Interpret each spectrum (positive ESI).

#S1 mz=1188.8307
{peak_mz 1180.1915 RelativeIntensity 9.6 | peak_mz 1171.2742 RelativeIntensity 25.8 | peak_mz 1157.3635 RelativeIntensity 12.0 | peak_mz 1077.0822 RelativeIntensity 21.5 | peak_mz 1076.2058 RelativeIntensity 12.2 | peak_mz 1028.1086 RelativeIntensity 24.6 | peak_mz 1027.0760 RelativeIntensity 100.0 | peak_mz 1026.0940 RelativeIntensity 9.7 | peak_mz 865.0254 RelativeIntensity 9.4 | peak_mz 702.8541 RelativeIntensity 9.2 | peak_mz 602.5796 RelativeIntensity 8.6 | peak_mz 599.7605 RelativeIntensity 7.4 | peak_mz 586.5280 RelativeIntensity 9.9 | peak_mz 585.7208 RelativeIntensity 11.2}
Tentative composition C61H110N11O12+. RT 62.5 min.

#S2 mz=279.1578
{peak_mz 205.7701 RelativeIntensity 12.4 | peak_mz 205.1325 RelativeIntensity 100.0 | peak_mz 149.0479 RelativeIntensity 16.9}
Ion formula C16H23O4+; adduct and structure open. This scan alone may not settle the call. Much of the strong signal is not assigned to this ion. RT 61.1 min.

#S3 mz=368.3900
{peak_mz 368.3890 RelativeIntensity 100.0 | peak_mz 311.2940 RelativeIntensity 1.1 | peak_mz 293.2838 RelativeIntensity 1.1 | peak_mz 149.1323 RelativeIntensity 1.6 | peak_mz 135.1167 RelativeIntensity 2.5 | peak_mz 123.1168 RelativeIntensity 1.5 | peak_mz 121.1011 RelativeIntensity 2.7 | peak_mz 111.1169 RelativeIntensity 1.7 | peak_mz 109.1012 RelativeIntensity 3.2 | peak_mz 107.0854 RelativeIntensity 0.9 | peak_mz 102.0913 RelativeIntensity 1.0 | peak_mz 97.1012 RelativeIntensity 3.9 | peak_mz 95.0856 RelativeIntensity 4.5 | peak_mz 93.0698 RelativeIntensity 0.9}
Low-mass fragments fit 149.1323 C11H17+, 135.1167 C10H15+, 123.1168 C9H15+, 121.1011 C9H13+, 111.1169 C8H15+, 109.1012 C8H13+, 107.0854 C8H11+, 97.1012 C7H13+, 95.0856 C7H11+, 93.0698 C7H9+. Tentative formulas, best first: C24H50NO+ 0.23. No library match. RT 61.2 min.

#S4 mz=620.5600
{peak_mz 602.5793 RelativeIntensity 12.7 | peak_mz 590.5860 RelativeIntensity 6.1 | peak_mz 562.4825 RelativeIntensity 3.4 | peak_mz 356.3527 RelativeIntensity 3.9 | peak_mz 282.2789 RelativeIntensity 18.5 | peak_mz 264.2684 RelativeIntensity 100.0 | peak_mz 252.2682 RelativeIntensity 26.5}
A weak lead: Cer 39:3;O3, C39H73NO4, [M+H]+. Estimated probability 0.56. RT 63.1 min.
Assigned peaks: 252.2682 C17H34N+; 264.2684 C18H34N+; 282.2789 C18H36NO+

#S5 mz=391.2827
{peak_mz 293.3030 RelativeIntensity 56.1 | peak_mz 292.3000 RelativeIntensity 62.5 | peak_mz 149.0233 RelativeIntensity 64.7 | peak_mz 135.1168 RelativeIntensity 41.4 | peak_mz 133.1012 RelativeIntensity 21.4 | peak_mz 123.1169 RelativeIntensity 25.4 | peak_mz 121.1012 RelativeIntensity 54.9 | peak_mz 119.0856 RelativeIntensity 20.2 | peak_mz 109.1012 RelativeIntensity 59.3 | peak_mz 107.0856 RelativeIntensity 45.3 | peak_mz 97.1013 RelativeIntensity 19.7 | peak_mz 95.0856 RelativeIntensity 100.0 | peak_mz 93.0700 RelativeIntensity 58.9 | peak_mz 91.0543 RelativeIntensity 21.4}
C24H39O4+; most likely C24H38O4 as [M+H]+. No structure assigned. Estimated probability 0.75. RT 60.1 min.
Assigned peaks: 91.0543 C7H7+; 93.0700 C7H9+; 95.0856 C7H11+; 97.1013 C7H13+; 107.0856 C8H11+; 109.1012 C8H13+; 119.0856 C9H11+; 121.1012 C9H13+; 123.1169 C9H15+; 133.1012 C10H13+; 135.1168 C10H15+; 149.0233 C8H5O3+

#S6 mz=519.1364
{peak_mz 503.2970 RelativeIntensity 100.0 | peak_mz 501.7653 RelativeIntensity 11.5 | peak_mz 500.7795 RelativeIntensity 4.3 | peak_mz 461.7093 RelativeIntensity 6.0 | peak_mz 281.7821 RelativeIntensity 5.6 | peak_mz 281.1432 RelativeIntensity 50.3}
Likely siloxane background ion. This scan alone may not settle the call. Estimated probability 0.93. RT 56.3 min.

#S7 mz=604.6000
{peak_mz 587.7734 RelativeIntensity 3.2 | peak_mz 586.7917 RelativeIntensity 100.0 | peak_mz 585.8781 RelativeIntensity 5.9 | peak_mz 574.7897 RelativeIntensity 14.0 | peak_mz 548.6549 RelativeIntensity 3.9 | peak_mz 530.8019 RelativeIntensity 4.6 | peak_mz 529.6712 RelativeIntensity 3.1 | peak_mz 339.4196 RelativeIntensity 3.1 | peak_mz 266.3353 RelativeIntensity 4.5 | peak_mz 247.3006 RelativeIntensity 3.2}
Ion formula C40H78NO2+; adduct and structure open. This scan alone may not settle the call. RT 62.0 min.

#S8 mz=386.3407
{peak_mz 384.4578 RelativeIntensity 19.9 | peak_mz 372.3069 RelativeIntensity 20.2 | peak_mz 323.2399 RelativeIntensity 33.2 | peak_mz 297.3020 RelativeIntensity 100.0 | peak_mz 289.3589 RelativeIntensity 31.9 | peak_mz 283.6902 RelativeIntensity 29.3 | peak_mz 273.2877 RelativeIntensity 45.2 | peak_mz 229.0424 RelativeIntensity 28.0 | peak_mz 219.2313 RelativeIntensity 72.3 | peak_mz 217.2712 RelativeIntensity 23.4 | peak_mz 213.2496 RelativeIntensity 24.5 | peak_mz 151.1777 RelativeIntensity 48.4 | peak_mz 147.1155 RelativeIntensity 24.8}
Tentative composition C26H44NO+. Much of the strong signal is not assigned to this ion. RT 54.7 min.

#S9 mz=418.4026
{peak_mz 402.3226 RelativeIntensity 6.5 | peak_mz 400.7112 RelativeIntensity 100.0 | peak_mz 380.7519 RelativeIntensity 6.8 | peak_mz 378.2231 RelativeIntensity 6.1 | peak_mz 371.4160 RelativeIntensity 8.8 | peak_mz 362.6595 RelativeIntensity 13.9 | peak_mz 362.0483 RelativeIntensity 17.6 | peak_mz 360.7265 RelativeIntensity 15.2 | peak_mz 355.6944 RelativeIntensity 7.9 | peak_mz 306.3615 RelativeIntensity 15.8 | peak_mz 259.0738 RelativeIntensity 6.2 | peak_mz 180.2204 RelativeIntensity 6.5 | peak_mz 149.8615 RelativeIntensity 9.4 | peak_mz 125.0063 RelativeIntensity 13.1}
Tentative composition C28H52NO+. This ion alone may not settle the call. Much of the strong signal is not assigned to this ion. RT 54.9 min.

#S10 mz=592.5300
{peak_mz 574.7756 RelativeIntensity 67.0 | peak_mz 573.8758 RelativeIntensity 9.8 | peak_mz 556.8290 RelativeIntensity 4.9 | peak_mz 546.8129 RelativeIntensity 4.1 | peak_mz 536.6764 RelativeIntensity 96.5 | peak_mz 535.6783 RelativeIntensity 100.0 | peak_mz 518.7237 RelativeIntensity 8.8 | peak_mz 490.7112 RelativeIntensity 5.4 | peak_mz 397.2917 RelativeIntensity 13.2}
Likely inorganic or metal-containing ion. This scan alone may not settle the call. Estimated probability 0.78. RT 62.4 min.

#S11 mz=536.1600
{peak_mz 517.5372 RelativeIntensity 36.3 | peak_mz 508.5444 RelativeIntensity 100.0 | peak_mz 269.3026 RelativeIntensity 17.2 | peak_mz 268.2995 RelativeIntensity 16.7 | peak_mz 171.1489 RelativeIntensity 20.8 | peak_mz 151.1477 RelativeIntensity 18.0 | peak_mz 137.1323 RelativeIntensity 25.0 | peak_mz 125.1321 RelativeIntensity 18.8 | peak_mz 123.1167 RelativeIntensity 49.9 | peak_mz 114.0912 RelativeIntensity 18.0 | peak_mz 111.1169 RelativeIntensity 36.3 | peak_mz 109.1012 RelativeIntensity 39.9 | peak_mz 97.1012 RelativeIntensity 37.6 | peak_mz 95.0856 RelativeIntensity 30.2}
Low-mass fragments fit 151.1477 C11H19+, 137.1323 C10H17+, 125.1321 C9H17+, 123.1167 C9H15+, 111.1169 C8H15+, 109.1012 C8H13+, 97.1012 C7H13+, 95.0856 C7H11+. Formula: undetermined. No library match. RT 60.1 min.

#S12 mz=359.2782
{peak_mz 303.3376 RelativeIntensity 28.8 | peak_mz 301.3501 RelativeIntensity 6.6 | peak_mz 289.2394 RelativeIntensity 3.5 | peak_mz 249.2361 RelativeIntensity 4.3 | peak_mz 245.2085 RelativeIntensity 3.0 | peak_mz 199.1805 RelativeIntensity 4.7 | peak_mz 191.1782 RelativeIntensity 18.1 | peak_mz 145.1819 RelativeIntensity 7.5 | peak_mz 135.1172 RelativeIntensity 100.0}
Low-mass fragments fit 135.1172 C10H15+. Tentative formulas, best first: C20H39O5+ 0.20. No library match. RT 54.3 min.

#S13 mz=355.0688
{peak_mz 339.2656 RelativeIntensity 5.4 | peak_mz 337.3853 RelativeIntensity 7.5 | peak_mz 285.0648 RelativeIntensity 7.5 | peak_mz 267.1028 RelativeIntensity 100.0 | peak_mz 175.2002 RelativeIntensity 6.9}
Likely siloxane background ion. This scan alone may not settle the call. Estimated probability 0.93. RT 59.3 min.

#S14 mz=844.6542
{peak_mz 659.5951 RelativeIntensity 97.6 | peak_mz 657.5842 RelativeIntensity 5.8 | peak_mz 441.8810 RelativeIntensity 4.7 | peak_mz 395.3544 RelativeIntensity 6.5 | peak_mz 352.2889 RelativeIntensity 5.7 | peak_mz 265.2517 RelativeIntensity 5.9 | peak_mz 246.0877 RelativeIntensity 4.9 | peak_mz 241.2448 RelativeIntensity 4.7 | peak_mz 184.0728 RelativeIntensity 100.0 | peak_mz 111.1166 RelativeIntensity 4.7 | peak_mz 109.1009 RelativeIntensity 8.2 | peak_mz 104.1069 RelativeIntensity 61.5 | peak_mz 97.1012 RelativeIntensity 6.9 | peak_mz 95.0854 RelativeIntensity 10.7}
Low-mass fragments fit 109.1009 C8H13+, 104.1069 C5H14NO+, 97.1012 C7H13+, 95.0854 C7H11+. Formula: undetermined. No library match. RT 57.9 min.

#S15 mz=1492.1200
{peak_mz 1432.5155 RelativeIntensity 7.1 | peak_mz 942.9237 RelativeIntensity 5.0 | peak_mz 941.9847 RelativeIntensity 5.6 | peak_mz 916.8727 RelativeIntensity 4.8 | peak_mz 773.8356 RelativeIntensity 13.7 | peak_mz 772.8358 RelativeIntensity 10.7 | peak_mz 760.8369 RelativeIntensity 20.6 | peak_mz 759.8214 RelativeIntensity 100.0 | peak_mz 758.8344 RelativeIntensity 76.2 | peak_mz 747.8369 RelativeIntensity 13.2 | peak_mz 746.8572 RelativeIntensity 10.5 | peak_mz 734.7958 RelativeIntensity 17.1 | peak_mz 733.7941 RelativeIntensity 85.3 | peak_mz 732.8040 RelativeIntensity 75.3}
Tentative composition C82H161N2O16P2+. This ion alone may not settle the call. Much of the strong signal is not assigned to this ion. RT 54.0 min.

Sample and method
Source: Homo sapiens
Mass spectrometer: LTQ Orbitrap Velos
Method: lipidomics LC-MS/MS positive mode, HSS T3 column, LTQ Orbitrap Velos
Material: primary human airway epithelial cells
Treatment: icMERS-CoV infection
Time: 36 h
Study: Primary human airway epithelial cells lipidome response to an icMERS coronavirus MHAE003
